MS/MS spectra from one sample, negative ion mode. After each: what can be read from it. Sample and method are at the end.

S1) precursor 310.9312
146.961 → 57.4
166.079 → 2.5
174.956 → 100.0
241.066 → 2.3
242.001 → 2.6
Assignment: Likely inorganic or metal-containing ion. The spectrum may be mixed. RT = 257 s CE 30.

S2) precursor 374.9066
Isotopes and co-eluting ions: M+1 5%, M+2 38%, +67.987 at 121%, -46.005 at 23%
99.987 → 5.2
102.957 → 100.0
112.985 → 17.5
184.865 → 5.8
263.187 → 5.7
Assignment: Probably not a sample metabolite as such: salt cluster ion, C5H5O10ClNa5-. This scan alone may not settle the call. RT = 258 s CE 30.

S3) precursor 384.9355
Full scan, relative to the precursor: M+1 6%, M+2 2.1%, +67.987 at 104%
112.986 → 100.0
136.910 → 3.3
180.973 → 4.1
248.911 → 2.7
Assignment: Probably not a sample metabolite as such: salt cluster ion, C6O6F9Na2-. RT = 258 s CE 30.

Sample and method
Source: Helicoverpa armigera
Instrument: Thermo Fusion Tribrid Orbitrap
Medium: artificial diet
Time: mid response (12-24 h)
Method: negative mode
Material: whole larvae
Treatment: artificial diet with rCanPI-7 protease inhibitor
Sample: sample source: Mid
Data set: Metabolic and Lipidomic Trade-offs in Helicoverpa armigera: Dynamics Under Plant Protease Inhibitor-Induced Stress
